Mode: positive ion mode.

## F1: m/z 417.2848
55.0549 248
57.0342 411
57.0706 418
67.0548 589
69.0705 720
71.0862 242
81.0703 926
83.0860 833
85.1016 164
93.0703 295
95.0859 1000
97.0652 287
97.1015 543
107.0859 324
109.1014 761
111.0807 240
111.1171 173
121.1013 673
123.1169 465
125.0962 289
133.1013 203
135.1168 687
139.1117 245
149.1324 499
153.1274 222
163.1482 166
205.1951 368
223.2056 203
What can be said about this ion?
Low-mass fragments fit 163.1482 C12H19+, 153.1274 C10H17O+, 149.1324 C11H17+, 139.1117 C9H15O+, 125.0962 C8H13O+, 123.1169 C9H15+, 111.1171 C8H15+, 111.0807 C7H11O+, 109.1014 C8H13+, 107.0859 C8H11+, 97.1015 C7H13+, 97.0652 C6H9O+, 95.0859 C7H11+, 93.0703 C7H9+, 85.1016 C6H13+, 83.0860 C6H11+, 81.0703 C6H9+, 71.0862 C5H11+, 69.0705 C5H9+, 67.0548 C5H7+. No formula scored well. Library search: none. Elutes at 4.5 min.

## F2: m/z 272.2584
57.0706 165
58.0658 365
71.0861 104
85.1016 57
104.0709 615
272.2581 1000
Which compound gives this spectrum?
Low-mass fragments fit 104.0709 C4H10NO2+, 85.1016 C6H13+, 71.0861 C5H11+. No formula scored well. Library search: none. Elutes at 4.5 min.

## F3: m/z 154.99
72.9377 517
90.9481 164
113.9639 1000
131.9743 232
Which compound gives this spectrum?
Reads as inorganic or metal-containing ion. (p = 0.80). Elutes at 4.5 min.

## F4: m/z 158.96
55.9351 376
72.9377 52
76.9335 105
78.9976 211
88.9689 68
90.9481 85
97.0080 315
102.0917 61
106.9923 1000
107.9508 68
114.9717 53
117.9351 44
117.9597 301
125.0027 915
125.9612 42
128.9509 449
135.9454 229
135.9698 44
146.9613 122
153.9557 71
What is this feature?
Probably not a sample metabolite as such: calcium adduct ion, CaC4H2NO2Na+. (p = 0.69). Elutes at 4.5 min.

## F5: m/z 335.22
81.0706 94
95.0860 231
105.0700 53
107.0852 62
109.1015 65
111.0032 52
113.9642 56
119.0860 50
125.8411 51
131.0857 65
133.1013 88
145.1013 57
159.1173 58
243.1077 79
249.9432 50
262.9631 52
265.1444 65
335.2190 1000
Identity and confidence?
Low-mass fragments fit 145.1013 C11H13+, 131.0857 C10H11+, 119.0860 C9H11+, 109.1015 C8H13+, 107.0852 C8H11+, 105.0700 C8H9+, 95.0860 C7H11+. No formula scored well. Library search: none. Elutes at 4.6 min.

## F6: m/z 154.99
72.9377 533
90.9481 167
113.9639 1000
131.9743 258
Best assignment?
Reads as inorganic or metal-containing ion. (p = 0.80). Elutes at 4.6 min.

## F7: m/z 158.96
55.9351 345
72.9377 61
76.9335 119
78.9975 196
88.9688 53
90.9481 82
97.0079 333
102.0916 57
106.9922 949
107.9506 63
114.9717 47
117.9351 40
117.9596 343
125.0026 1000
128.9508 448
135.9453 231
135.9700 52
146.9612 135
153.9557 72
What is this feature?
Probably not a sample metabolite as such: calcium adduct ion, CaC4H2NO2Na+. (p = 0.69). Elutes at 4.6 min.

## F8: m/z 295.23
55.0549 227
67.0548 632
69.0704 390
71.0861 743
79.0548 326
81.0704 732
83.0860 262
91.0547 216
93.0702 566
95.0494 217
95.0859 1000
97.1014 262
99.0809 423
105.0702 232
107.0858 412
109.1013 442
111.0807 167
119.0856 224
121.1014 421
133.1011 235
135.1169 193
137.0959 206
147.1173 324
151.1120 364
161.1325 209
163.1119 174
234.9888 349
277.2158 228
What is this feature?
Low-mass fragments fit 95.0859 C7H11+, 95.0494 C6H7O+, 93.0702 C7H9+, 91.0547 C7H7+, 83.0860 C6H11+, 81.0704 C6H9+, 79.0548 C6H7+, 71.0861 C5H11+, 69.0704 C5H9+, 67.0548 C5H7+. Possible markers: 91.0547 (benzyl or tropylium). No formula scored well. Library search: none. Elutes at 4.6 min.

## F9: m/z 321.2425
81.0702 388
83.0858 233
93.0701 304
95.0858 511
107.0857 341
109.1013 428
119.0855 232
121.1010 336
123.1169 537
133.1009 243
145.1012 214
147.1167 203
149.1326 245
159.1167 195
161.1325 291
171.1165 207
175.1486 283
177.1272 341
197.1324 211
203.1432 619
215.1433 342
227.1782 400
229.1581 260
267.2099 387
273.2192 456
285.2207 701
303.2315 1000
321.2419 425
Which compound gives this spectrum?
Low-mass fragments fit 161.1325 C12H17+, 159.1167 C12H15+, 149.1326 C11H17+, 147.1167 C11H15+, 145.1012 C11H13+, 123.1169 C9H15+, 119.0855 C9H11+, 109.1013 C8H13+, 107.0857 C8H11+, 95.0858 C7H11+, 93.0701 C7H9+, 83.0858 C6H11+, 81.0702 C6H9+. No formula scored well. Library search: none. Elutes at 4.6 min.

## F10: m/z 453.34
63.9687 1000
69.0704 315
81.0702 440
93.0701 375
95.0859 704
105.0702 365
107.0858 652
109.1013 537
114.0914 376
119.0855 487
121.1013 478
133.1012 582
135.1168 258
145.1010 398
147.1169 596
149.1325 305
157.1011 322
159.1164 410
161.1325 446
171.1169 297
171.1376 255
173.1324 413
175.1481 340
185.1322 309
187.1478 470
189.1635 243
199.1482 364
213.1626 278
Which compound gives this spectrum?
Low-mass fragments fit 173.1324 C13H17+, 171.1169 C13H15+, 161.1325 C12H17+, 157.1011 C12H13+, 149.1325 C11H17+, 147.1169 C11H15+, 145.1010 C11H13+, 119.0855 C9H11+, 114.0914 C6H12NO+, 109.1013 C8H13+, 107.0858 C8H11+, 105.0702 C8H9+, 95.0859 C7H11+, 93.0701 C7H9+, 81.0702 C6H9+, 69.0704 C5H9+. No formula scored well. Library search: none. Elutes at 4.6 min.

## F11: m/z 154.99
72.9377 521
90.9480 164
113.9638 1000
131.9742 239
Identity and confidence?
Reads as inorganic or metal-containing ion. (p = 0.80). Elutes at 4.6 min.

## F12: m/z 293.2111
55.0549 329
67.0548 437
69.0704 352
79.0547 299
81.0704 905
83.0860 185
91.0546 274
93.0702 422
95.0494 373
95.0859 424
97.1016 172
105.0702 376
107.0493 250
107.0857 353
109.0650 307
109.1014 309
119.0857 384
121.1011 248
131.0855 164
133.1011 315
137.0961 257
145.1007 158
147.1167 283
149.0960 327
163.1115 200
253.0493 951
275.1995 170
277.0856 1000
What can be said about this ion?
Low-mass fragments fit 163.1115 C11H15O+, 149.0960 C10H13O+, 147.1167 C11H15+, 137.0961 C9H13O+, 131.0855 C10H11+, 119.0857 C9H11+, 109.1014 C8H13+, 109.0650 C7H9O+, 107.0857 C8H11+, 107.0493 C7H7O+, 105.0702 C8H9+, 97.1016 C7H13+, 95.0859 C7H11+, 95.0494 C6H7O+, 93.0702 C7H9+, 91.0546 C7H7+, 83.0860 C6H11+, 81.0704 C6H9+, 79.0547 C6H7+, 69.0704 C5H9+, 67.0548 C5H7+. Possible markers: 91.0546 (benzyl or tropylium). No formula scored well. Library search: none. Elutes at 4.7 min.

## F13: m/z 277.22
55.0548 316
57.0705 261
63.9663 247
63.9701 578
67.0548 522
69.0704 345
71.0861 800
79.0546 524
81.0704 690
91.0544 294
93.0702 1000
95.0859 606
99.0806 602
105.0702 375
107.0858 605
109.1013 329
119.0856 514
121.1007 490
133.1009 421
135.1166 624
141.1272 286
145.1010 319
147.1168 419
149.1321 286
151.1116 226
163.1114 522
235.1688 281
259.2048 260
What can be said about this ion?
Low-mass fragments fit 71.0861 C5H11+, 69.0704 C5H9+, 67.0548 C5H7+, 55.0548 C4H7+. No formula scored well. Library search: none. Elutes at 4.7 min.

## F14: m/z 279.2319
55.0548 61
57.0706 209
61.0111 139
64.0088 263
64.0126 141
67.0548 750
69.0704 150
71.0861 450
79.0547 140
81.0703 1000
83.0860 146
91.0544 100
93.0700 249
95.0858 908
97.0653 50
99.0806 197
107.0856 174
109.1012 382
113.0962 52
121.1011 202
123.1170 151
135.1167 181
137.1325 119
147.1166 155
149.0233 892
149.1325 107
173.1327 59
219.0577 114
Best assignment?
Low-mass fragments fit 149.1325 C11H17+, 147.1166 C11H15+, 137.1325 C10H17+, 123.1170 C9H15+, 113.0962 C7H13O+, 109.1012 C8H13+, 107.0856 C8H11+, 99.0806 C6H11O+, 97.0653 C6H9O+, 95.0858 C7H11+, 93.0700 C7H9+, 91.0544 C7H7+, 83.0860 C6H11+, 81.0703 C6H9+, 79.0547 C6H7+, 71.0861 C5H11+, 69.0704 C5H9+, 67.0548 C5H7+, 55.0548 C4H7+. No formula scored well. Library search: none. Elutes at 4.7 min.

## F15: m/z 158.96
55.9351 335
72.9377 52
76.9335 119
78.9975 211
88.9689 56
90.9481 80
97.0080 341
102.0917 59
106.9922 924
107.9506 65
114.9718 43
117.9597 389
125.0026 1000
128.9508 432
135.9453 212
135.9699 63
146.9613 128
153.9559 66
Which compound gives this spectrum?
Probably not a sample metabolite as such: calcium adduct ion, CaC4H2NO2Na+. (p = 0.69). Elutes at 4.7 min.

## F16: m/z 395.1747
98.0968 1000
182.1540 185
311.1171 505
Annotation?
Low-mass fragments fit 98.0968 C6H12N+. No formula scored well. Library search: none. Elutes at 4.7 min.

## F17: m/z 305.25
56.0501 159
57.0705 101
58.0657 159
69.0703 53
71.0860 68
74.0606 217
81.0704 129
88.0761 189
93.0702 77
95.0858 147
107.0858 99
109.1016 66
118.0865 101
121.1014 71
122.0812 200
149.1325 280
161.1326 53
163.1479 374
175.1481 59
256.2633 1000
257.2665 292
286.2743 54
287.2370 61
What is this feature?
Low-mass fragments fit 95.0858 C7H11+, 93.0702 C7H9+, 88.0761 C4H10NO+, 81.0704 C6H9+, 74.0606 C3H8NO+, 71.0860 C5H11+, 69.0703 C5H9+, 58.0657 C3H8N+. No formula scored well. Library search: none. Elutes at 4.7 min.

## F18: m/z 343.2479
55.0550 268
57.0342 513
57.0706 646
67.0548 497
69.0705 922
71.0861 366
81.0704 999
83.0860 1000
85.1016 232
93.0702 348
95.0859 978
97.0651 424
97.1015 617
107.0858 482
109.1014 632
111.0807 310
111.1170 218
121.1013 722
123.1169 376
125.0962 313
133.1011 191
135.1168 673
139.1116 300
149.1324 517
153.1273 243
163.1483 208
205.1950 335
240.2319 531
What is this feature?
Low-mass fragments fit 163.1483 C12H19+, 153.1273 C10H17O+, 149.1324 C11H17+, 139.1116 C9H15O+, 125.0962 C8H13O+, 123.1169 C9H15+, 111.1170 C8H15+, 111.0807 C7H11O+, 109.1014 C8H13+, 107.0858 C8H11+, 97.1015 C7H13+, 97.0651 C6H9O+, 95.0859 C7H11+, 93.0702 C7H9+, 85.1016 C6H13+, 83.0860 C6H11+, 81.0704 C6H9+, 71.0861 C5H11+, 69.0705 C5H9+, 67.0548 C5H7+. No formula scored well. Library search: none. Elutes at 4.7 min.

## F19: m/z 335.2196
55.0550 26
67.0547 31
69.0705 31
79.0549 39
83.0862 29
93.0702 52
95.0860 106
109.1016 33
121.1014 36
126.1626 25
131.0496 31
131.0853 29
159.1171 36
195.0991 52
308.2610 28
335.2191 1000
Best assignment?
Low-mass fragments fit 131.0853 C10H11+, 109.1016 C8H13+, 95.0860 C7H11+, 93.0702 C7H9+, 83.0862 C6H11+, 69.0705 C5H9+, 67.0547 C5H7+. No formula scored well. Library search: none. Elutes at 4.7 min.

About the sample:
Organism or sample type: Euphorbiaceae
Acquired on: Q-Exactive Plus
Preparation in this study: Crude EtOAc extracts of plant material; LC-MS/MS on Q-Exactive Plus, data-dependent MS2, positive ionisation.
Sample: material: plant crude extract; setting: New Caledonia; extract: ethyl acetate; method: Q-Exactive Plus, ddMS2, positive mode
Study: New Caledonian Euphorbiaceae part2
